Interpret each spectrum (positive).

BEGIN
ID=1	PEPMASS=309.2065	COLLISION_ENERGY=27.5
309.206  17 (C18H29O4+ precursor)
291.196  36 (C18H27O3+ (loss of H2O))
273.185  28
245.190  16
166.917  16
165.091  12 (C10H13O2+)
164.921  30
123.081  13 (C8H11O+)
117.091  25 (C6H13O2+)
109.102  15 (C8H13+)
101.096  29 (C6H13O+)
96.965  14
95.086  22 (C7H11+)
93.070  13 (C7H9+)
83.086  12 (C6H11+)
71.086  13 (C5H11+)
59.050  100 (C3H7O+)
57.071  13 (C4H9+)
END
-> Best ion formula, uncertain: C18H29O4+. (p = 0.69) The spectrum may be mixed. Retention 0.5 min.

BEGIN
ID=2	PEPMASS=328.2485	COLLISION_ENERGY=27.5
293.211  51
275.201  47 (C18H27O2+ (loss of 2 H2O + NH3))
193.159  32 (C13H21O+)
184.206  100 (C12H26N+)
159.042  23
139.076  28 (C8H11O2+)
137.133  20
113.060  22 (C6H9O2+)
104.071  28
98.985  57
95.086  43 (C7H11+)
93.071  20 (C7H9+)
89.060  32
81.071  36 (C6H9+)
80.949  20
71.086  23 (C5H11+)
67.055  22 (C5H7+)
57.071  55 (C4H9+)
END
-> Best ion formula, uncertain: C18H34NO4+. This scan alone may not settle the call. (p = 0.82) The spectrum may be mixed. Retention 2.4 min.

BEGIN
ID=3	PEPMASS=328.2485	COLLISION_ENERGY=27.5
293.211  32
275.201  63 (C18H27O2+ (loss of 2 H2O + NH3))
247.206  22 (C17H27O+ (loss of CH7NO3))
193.159  28 (C13H21O+)
184.206  90 (C12H26N+)
159.042  29
135.081  21 (C9H11O+)
121.101  22
104.071  32
98.985  100
96.965  32
95.086  39 (C7H11+)
89.060  20
81.071  41 (C6H9+)
71.086  21 (C5H11+)
69.071  25 (C5H9+)
58.066  25
57.071  55 (C4H9+)
END
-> Composition C18H34NO4+; not identified further. This scan alone may not settle the call. (p = 0.98) The spectrum may be mixed. Retention 3.2 min.

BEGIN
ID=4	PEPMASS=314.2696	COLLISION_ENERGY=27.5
279.233  60 (C18H31O2+ (loss of H2O + NH3))
243.211  29 (C18H27+ (loss of H9NO3))
149.024  27
132.102  25 (C6H14NO2+)
121.102  24
109.102  37 (C8H13+)
96.964  69
95.086  61 (C7H11+)
93.070  33 (C7H9+)
92.058  49
91.055  100 (C7H7+)
90.056  62 (C3H8NO2+)
85.102  24 (C6H13+)
83.086  23 (C6H11+)
81.071  48 (C6H9+)
71.086  33 (C5H11+)
69.071  25 (C5H9+)
57.071  51 (C4H9+)
END
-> Best ion formula, uncertain: C18H36NO3+. (p = 0.87). Retention 4.1 min.
Possible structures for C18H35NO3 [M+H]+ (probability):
- 2-(pentadecanoylamino)propanoic acid, CCCCCCCCCCCCCCC(=O)NC(C)C(=O)O: 0.10
- not listed: 0.90

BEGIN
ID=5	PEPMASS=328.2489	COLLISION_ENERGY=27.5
293.211  50 (C18H29O3+ (loss of H2O + NH3))
275.201  35
193.159  25 (C13H21O+)
184.206  56 (C12H26N+)
159.042  22
113.060  14 (C6H9O2+)
109.102  23 (C8H13+)
104.071  20
98.985  100
96.965  41
95.086  18 (C7H11+)
93.070  13 (C7H9+)
83.086  13 (C6H11+)
81.071  37 (C6H9+)
71.086  13 (C5H11+)
67.055  14 (C5H7+)
62.061  20
57.071  45 (C4H9+)
END
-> Best ion formula, uncertain: C18H34NO4+. (p = 0.86). Retention 4.5 min.

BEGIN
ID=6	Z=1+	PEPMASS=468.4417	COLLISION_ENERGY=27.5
468.442  69 (C29H58NO3+ precursor)
412.379  2
368.353  100 (C23H46NO2+)
328.321  16 (C20H42NO2+)
311.295  33
177.112  2
133.086  8
123.117  6
102.092  8 (C5H12NO+)
96.964  3
89.060  9
85.102  2
85.065  5 (C5H9O+)
83.086  2
81.070  2
62.061  14 (C2H8NO+)
57.071  4
52.049  4
END
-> Likely CCCCCCCCCCCCCCCCCC(=O)OCCN1C(C)(C)CC(O)CC1(C)C or a close isomer (C29H57NO3, [M+H]+). (p = 0.70). Retention 5.2 min.
Possible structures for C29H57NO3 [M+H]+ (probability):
- CCCCCCCCCCCCCCCCCC(=O)OCCN1C(C)(C)CC(O)CC1(C)C: 0.70
- not listed: 0.30

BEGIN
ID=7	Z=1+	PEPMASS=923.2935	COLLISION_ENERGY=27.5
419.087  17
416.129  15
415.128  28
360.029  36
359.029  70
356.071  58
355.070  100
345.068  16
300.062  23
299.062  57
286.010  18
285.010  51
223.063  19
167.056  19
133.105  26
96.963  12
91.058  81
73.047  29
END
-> Reads as siloxane background ion. (p = 0.95). Retention 12.7 min.

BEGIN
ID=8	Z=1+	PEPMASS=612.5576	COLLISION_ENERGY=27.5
577.520  75 (C37H69O4+ (loss of H2O + NH3))
339.290  73 (C21H39O3+)
313.274  100
262.253  41 (C18H32N+)
135.117  13
111.117  15 (C8H15+)
109.102  26 (C8H13+)
97.102  18 (C7H13+)
96.966  19
95.086  46 (C7H11+)
91.058  11
85.102  20 (C6H13+)
83.086  23 (C6H11+)
81.071  28 (C6H9+)
71.086  27 (C5H11+)
69.071  19 (C5H9+)
67.055  11 (C5H7+)
57.071  25 (C4H9+)
END
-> Composition C37H74NO5+; not identified further. Class: Glycerolipids. (p = 0.99). Retention 15.6 min.

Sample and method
Sample origin: Homo sapiens
Mass spectrometer: Thermo Q Exactive Orbitrap
Run details: extract: hexane phase (neutral lipids); material: adipose tissue; clinical group: healthy; chromatography: Reversed phase; Thermo Accucore C18 (150 x 2.1mm,2.6um); sample source: Abdominal WAT; extraction phase: HEX
Study: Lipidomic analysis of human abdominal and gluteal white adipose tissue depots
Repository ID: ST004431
